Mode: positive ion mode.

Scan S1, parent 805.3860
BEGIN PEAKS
805.3834 = 83 [C38H61O18+ (precursor)]
433.2062 = 45 [C20H33O10+]
389.1800 = 107 [C18H29O9+]
345.1537 = 58 [C16H25O8+]
227.1275 = 48 [C12H19O4+]
218.1101 = 35
217.1068 = 330 [C10H17O5+]
174.0840 = 50
173.0807 = 538 [C8H13O4+]
156.0734 = 84
155.0701 = 1000
129.0546 = 126 [C6H9O3+]
127.0754 = 42 [C7H11O2+]
111.0442 = 260 [C6H7O2+]
101.0600 = 65 [C5H9O2+]
83.0496 = 77 [C5H7O+]
END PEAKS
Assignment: Ion C38H61O18+, likely [M+H]+ of C38H60O18; structure open. (p = 0.71). Retention time: 5.9 min.

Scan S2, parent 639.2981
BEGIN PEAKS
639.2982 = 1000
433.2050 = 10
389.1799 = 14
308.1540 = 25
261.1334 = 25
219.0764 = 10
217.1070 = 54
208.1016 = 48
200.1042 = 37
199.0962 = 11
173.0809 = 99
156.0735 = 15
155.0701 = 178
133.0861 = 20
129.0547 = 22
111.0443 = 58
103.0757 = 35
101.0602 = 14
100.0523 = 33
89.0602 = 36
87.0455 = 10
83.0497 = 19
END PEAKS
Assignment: Fragments with one fitting formula: 89.0602 C4H9O2+, 87.0455 C4H7O2+. Often a marker: 89.0602 (polyethylene glycol unit); isomers are possible. Retention time: 5.8 min.

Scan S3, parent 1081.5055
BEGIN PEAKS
1081.5044 = 36 [C50H81O25+ (precursor)]
433.2062 = 69 [C20H33O10+]
389.1799 = 53 [C18H29O9+]
217.1067 = 240 [C10H17O5+]
199.0962 = 30
173.0806 = 218 [C8H13O4+]
156.0734 = 79
155.0700 = 1000
127.0753 = 47 [C7H11O2+]
111.0442 = 166 [C6H7O2+]
83.0496 = 64 [C5H7O+]
END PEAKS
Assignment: Ion formula probably C50H81O25+. (p = 0.56). Retention time: 5.9 min.

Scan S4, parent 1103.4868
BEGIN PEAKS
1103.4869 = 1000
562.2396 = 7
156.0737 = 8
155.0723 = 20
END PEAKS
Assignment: Ion formula probably C52H79O25+. This scan alone may not settle the call. Retention time: 5.9 min.

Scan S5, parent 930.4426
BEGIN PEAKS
914.4351 = 53
913.4212 = 67 [C43H65N2O19+ loss of NH3]
633.3123 = 101
435.1749 = 54
433.2061 = 142
417.2125 = 85 [C20H33O9+]
389.1794 = 85
325.1380 = 57
281.1174 = 82 [C18H17O3+]
261.1332 = 106 [C12H21O6+]
220.0830 = 51 [C8H14NO6+]
219.0762 = 447 [C11H11N2O3+]
218.1111 = 61
217.1068 = 475 [C10H17O5+]
174.0843 = 51
173.0808 = 550 [C8H13O4+]
156.0737 = 90
155.0701 = 1000
129.0547 = 99 [C6H9O3+]
111.0443 = 237 [C6H7O2+]
89.0602 = 72 [C4H9O2+]
83.0504 = 78 [C5H7O+]
END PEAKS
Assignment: Ion formula probably C43H68N3O19+. (p = 0.68). Retention time: 5.7 min.

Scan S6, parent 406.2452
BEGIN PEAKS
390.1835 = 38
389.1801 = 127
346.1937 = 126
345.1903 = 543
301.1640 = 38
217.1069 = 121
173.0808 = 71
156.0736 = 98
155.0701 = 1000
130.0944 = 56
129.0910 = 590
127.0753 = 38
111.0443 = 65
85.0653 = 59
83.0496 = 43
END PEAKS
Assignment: Candidate ion formulas, none certain: C19H36NO8+ (77% of fragment height). Retention time: 5.7 min.

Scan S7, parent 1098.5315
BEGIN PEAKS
1082.5082 = 47 [C49H80NO25+ loss of CH4]
1081.5037 = 60 [C50H81O25+ loss of NH3]
433.2062 = 56 [C20H33O10+]
389.1799 = 46 [C18H29O9+]
217.1068 = 228 [C10H17O5+]
199.0962 = 33
173.0806 = 226 [C8H13O4+]
156.0734 = 82
155.0700 = 1000
127.0753 = 44 [C7H11O2+]
111.0442 = 160 [C6H7O2+]
83.0496 = 60 [C5H7O+]
END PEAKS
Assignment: Ion C50H84NO25+, likely [M+NH4]+ of C50H80O25; structure open. (p = 0.75). Retention time: 5.9 min.

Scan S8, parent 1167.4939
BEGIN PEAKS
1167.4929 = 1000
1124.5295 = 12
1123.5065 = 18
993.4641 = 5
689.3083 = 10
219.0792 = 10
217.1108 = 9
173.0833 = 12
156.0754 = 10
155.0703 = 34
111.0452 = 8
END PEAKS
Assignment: Losses from the precursor: CO2 to 1123.5065. Fragments with one fitting formula: 111.0452 C6H7O2+. Retention time: 5.8 min.

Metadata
Sample origin: Homo sapiens
MS platform: Q Exactive
Preparation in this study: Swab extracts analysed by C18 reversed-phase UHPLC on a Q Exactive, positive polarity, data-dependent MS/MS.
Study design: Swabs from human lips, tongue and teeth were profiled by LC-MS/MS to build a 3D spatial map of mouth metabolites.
Method: C18 RP-UHPLC, Q Exactive, positive mode
Material: mouth swab
Title: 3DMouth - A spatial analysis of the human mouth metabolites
